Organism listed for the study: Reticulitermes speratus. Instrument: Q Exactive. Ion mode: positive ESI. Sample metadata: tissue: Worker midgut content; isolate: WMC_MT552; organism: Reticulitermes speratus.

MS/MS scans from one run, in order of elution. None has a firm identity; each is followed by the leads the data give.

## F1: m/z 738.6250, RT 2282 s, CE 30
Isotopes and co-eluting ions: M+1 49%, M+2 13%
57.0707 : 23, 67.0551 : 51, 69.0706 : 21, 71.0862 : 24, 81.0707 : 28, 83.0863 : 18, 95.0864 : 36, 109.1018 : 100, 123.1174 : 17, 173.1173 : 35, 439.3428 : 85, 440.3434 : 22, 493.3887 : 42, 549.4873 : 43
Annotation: Best ion formula, uncertain: C44H84NO7+.
Annotated peaks: 439.3428: C26H47O5+; 173.1173: C9H17O3+; 123.1174: C9H15+; 109.1018: C8H13+; 95.0864: C7H11+; 83.0863: C6H11+; 81.0707: C6H9+; 71.0862: C5H11+; 69.0706: C5H9+; 67.0551: C5H7+; 57.0707: C4H9+

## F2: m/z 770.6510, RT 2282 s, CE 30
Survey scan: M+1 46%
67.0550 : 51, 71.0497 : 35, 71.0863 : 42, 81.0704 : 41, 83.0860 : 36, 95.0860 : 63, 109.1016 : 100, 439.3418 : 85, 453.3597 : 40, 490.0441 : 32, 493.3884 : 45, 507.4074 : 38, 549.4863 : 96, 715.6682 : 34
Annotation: Best ion formula, uncertain: C45H88NO8+.
Annotated peaks: 453.3597: C27H49O5+; 439.3418: C26H47O5+; 109.1016: C8H13+; 95.0860: C7H11+; 83.0860: C6H11+; 81.0704: C6H9+; 71.0863: C5H11+; 71.0497: C4H7O+; 67.0550: C5H7+

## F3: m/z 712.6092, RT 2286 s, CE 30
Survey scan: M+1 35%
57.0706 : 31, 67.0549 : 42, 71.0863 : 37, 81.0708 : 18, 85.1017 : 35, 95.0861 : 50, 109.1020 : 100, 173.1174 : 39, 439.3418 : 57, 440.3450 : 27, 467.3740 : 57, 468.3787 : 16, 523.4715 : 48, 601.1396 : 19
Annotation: Best ion formula, uncertain: C42H82NO7+.
Annotated peaks: 467.3740: C28H51O5+; 439.3418: C26H47O5+; 173.1174: C9H17O3+; 109.1020: C8H13+; 95.0861: C7H11+; 85.1017: C6H13+; 81.0708: C6H9+; 71.0863: C5H11+; 67.0549: C5H7+; 57.0706: C4H9+

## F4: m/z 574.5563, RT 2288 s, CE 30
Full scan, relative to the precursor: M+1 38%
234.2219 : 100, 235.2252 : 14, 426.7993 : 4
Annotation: Tentative formulas, best first: C38H72NO2+ (score 0.83, explains 41%). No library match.

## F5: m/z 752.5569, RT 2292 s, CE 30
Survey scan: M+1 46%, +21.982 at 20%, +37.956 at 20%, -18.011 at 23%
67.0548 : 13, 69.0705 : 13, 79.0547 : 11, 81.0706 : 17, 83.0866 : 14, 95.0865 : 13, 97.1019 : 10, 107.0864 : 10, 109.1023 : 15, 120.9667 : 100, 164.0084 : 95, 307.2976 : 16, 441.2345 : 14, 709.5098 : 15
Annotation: Best ion formula, uncertain: C41H80NNaO7P+. Likely class: Glycerophospholipids.
Annotated peaks: 307.2976: C19H40NaO+; 164.0084: C2H8NNaO4P+; 109.1023: C8H13+; 107.0864: C8H11+; 97.1019: C7H13+; 95.0865: C7H11+; 83.0866: C6H11+; 81.0706: C6H9+; 79.0547: C6H7+; 69.0705: C5H9+; 67.0548: C5H7+

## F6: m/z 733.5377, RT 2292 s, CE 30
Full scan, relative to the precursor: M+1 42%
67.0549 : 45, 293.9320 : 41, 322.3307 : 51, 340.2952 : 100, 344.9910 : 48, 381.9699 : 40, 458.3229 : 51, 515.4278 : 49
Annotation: Ion formula C42H78KO7+; adduct and structure open. Another ion of the same compound would help confirm this.

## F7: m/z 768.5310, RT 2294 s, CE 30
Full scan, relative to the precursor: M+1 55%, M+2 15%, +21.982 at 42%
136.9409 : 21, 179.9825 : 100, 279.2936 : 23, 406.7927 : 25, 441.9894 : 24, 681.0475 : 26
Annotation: Probably PE O-36:2, C41H80NO7P, as [M+K]+. Another ion of the same compound would help confirm this.
Annotated peaks: 179.9825: C2H8KNO4P+

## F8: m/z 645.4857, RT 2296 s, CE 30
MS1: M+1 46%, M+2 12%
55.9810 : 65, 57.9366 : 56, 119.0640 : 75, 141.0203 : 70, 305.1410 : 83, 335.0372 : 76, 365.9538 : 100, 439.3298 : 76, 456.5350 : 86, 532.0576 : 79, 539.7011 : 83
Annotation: Ion formula C38H70KO5+; adduct and structure open. Another ion of the same compound would help confirm this. Some main peaks are unassigned, so the spectrum may be mixed.

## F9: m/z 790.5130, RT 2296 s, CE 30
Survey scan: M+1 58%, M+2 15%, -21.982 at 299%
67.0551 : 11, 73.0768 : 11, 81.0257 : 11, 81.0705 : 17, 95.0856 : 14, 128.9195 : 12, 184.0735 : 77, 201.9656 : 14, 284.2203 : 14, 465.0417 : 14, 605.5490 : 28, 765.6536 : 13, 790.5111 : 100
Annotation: Best ion formula, uncertain: C41H79KNNaO7P+. Another ion of the same compound would help confirm this.
Annotated peaks: 790.5111: precursor; 605.5490: C37H74NaO4+; 284.2203: C14H31NNaO3+; 95.0856: C7H11+; 81.0705: C6H9+; 67.0551: C5H7+

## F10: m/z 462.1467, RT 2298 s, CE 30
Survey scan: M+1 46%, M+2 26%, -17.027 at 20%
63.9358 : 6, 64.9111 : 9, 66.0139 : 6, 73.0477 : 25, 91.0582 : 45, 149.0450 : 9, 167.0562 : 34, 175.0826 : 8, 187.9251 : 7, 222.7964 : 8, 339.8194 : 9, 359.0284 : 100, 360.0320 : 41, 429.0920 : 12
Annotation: Reads as siloxane background ion.

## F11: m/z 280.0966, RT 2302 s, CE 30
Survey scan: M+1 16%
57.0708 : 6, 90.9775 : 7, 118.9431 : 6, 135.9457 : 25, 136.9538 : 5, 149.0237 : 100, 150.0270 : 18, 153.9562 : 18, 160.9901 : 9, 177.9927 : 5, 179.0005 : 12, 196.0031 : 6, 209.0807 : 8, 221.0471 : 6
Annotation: Tentative formulas, best first: C17H14NO3+ (score 0.63, explains 34%). The first would be C17H13NO3 as [M+H]+. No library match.

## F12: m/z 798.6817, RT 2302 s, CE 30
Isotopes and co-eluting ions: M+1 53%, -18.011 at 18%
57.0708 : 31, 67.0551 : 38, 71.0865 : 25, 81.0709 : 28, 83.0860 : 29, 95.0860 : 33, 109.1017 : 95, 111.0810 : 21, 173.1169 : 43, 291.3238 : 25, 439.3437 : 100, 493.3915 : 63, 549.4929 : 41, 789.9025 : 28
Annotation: Best ion formula, uncertain: C47H92NO8+.
Annotated peaks: 439.3437: C26H47O5+; 173.1169: C9H17O3+; 111.0810: C7H11O+; 109.1017: C8H13+; 95.0860: C7H11+; 83.0860: C6H11+; 81.0709: C6H9+; 71.0865: C5H11+; 67.0551: C5H7+; 57.0708: C4H9+

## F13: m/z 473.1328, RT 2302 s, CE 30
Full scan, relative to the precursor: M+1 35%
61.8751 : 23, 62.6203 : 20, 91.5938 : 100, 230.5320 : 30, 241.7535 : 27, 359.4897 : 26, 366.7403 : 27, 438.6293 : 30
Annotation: Best ion formula, uncertain: C21H26KN2O8+. Another ion of the same compound would help confirm this. Some main peaks are unassigned, so the spectrum may be mixed.

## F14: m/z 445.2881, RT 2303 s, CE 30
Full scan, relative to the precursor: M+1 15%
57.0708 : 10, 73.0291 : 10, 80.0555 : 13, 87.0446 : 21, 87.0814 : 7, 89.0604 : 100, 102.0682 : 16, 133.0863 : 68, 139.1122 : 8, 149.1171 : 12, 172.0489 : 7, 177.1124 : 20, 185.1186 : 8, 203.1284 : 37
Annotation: Formula: undetermined. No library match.

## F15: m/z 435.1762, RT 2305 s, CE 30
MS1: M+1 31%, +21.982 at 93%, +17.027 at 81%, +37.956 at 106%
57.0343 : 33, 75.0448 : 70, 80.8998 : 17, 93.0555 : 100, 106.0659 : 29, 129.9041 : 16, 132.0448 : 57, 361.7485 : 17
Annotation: Best ion formula, uncertain: C21H27N2O8+.
Chance of each structure for C21H26N2O8 [M+H]+: 18% O=C(Nc1ccc(Cc2ccc(NC(=O)OCC(O)CO)cc2)cc1)OCC(O)CO (in silico); 82% not listed
Annotated peaks: 132.0448: C8H6NO+; 106.0659: C7H8N+; 93.0555: C3H9O3+; 75.0448: C3H7O2+; 57.0343: C3H5O+

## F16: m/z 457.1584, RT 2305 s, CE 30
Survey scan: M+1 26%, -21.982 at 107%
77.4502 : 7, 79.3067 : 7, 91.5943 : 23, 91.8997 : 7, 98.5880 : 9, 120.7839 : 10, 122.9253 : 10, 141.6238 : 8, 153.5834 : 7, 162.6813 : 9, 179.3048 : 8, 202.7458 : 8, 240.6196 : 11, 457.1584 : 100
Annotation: Best ion formula, uncertain: C21H26N2NaO8+. Another ion of the same compound would help confirm this.

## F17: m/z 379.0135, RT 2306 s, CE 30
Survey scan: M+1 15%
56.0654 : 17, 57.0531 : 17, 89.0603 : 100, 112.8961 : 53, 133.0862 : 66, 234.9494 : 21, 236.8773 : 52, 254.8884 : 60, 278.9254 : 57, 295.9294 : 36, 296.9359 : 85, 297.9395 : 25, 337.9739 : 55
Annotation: Reads as inorganic or metal-containing ion.

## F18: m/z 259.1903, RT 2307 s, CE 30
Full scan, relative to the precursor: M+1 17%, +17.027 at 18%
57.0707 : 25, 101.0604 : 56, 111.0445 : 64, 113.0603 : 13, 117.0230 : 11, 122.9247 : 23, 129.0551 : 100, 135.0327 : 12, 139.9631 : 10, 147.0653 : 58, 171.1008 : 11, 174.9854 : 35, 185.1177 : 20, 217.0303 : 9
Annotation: [M+H]+ of C14H26O4; best candidate, uncertain: dibutyladipate, CCCCOC(=O)CCCCC(=O)OCCCC. Likely class: Fatty Acyls.
Chance of each structure for C14H26O4 [M+H]+: 54% dibutyladipate, CCCCOC(=O)CCCCC(=O)OCCCC; 19% Diisobutyl adipate, CC(C)COC(=O)CCCCC(=O)OCC(C)C; 27% not listed
Annotated peaks: 185.1177: C10H17O3+; 147.0653: C6H11O4+; 129.0551: C6H9O3+; 113.0603: C6H9O2+; 111.0445: C6H7O2+; 101.0604: C5H9O2+; 57.0707: C4H9+

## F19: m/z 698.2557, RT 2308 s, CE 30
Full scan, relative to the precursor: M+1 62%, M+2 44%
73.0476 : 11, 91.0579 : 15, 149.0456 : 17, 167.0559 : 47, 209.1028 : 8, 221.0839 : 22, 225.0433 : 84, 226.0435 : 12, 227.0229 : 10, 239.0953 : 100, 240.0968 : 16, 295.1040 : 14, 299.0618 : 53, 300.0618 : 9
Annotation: Reads as siloxane background ion.

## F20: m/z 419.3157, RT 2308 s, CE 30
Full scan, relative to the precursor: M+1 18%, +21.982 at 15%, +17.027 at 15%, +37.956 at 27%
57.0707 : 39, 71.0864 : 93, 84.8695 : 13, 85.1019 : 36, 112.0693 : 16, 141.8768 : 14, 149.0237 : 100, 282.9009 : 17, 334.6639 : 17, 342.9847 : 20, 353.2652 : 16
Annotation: Likely formula C26H42O4 ([M+H]+, ion C26H43O4+). Likely class: Benzene and substituted derivatives.
Chance of each structure for C26H42O4 [M+H]+: 30% Diisononyl phthalate, CC(C)CCCCCCOC(=O)c1ccccc1C(=O)OCCCCCCC(C)C; 5% Bis(3,5,5-trimethylhexyl) phthalate, CC(CCOC(=O)c1ccccc1C(=O)OCCC(C)CC(C)(C)C)CC(C)(C)C; 3% bis(2,4-dimethylheptyl) benzene-1,2-dicarboxylate, CCCC(C)CC(C)COC(=O)c1ccccc1C(=O)OCC(C)CC(C)CCC; 62% not listed
Annotated peaks: 149.0237: C8H5O3+; 85.1019: C6H13+; 71.0864: C5H11+; 57.0707: C4H9+

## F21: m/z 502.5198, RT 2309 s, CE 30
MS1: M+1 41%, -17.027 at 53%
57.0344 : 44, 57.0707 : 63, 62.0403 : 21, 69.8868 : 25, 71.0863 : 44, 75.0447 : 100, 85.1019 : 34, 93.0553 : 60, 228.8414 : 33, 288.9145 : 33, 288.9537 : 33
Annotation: A weak lead: MG O-28:0, C31H64O3, [M+NH4]+.
Annotated peaks: 93.0553: C3H9O3+; 85.1019: C6H13+; 75.0447: C3H7O2+; 71.0863: C5H11+; 57.0707: C4H9+; 57.0344: C3H5O+

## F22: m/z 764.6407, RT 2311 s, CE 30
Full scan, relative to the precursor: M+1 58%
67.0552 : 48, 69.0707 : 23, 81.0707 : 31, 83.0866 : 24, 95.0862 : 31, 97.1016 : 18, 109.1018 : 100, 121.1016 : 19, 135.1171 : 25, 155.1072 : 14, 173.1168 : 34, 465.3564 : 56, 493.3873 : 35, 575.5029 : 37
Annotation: Best ion formula, uncertain: C46H86NO7+.
Annotated peaks: 173.1168: C9H17O3+; 155.1072: C9H15O2+; 135.1171: C10H15+; 121.1016: C9H13+; 109.1018: C8H13+; 97.1016: C7H13+; 95.0862: C7H11+; 83.0866: C6H11+; 81.0707: C6H9+; 69.0707: C5H9+; 67.0552: C5H7+

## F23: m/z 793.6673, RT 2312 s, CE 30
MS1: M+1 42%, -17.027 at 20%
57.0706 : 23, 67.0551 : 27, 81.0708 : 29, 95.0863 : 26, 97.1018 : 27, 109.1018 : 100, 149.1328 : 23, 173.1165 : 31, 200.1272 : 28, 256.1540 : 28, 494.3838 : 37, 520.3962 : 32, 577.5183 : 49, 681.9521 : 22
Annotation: Best ion formula, uncertain: C47H89N2O7+. Another ion of the same compound would help confirm this.
Annotated peaks: 577.5183: C32H69N2O6+; 149.1328: C11H17+; 109.1018: C8H13+; 97.1018: C7H13+; 95.0863: C7H11+; 81.0708: C6H9+; 67.0551: C5H7+; 57.0706: C4H9+

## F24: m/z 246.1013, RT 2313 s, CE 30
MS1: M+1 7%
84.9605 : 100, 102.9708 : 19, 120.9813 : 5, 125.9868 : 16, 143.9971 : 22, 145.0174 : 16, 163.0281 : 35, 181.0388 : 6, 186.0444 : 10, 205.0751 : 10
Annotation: Probably not a sample metabolite as such: calcium adduct ion, CaC9H20NO4+.

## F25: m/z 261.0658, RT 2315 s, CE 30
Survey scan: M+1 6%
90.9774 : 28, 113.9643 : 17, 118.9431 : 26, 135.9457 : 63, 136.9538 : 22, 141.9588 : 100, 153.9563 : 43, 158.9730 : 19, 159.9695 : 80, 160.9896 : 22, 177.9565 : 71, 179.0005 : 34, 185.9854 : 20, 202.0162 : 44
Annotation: Probably not a sample metabolite as such: iron adduct ion, FeC9H19NO4+.

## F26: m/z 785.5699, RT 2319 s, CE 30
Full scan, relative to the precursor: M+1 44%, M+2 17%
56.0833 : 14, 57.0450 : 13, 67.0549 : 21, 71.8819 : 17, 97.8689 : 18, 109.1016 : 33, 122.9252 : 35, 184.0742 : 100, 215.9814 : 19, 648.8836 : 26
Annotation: Formula: undetermined. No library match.

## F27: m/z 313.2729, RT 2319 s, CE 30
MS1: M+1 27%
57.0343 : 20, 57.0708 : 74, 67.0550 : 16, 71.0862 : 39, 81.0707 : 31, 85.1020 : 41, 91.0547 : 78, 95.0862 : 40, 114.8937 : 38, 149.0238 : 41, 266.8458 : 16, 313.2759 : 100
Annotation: Best ion formula, uncertain: C19H37O3+. Possibly formed in the source.
Annotated peaks: 313.2759: precursor; 95.0862: C7H11+; 91.0547: C7H7+; 85.1020: C6H13+; 81.0707: C6H9+; 71.0862: C5H11+; 67.0550: C5H7+; 57.0708: C4H9+; 57.0343: C3H5O+

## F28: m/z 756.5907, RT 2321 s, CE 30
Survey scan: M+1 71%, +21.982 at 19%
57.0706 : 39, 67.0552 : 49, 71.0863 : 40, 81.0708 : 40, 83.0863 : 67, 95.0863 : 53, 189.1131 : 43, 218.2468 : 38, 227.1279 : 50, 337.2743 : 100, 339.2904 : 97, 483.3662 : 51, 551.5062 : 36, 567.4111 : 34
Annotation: Ion formula C43H83NO7P+; adduct and structure open. A better scan would help confirm this.
Annotated peaks: 551.5062: C35H67O4+; 339.2904: C21H39O3+; 337.2743: C21H37O3+; 227.1279: C12H19O4+; 189.1131: C9H17O4+; 95.0863: C7H11+; 83.0863: C6H11+; 81.0708: C6H9+; 71.0863: C5H11+; 67.0552: C5H7+; 57.0706: C4H9+

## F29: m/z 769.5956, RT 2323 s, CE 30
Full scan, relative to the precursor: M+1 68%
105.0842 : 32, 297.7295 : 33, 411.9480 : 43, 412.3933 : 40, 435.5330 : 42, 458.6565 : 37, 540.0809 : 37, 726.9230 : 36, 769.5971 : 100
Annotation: Best ion formula, uncertain: C46H82NaO7+. Another ion of the same compound would help confirm this. Some main peaks are unassigned, so the spectrum may be mixed.
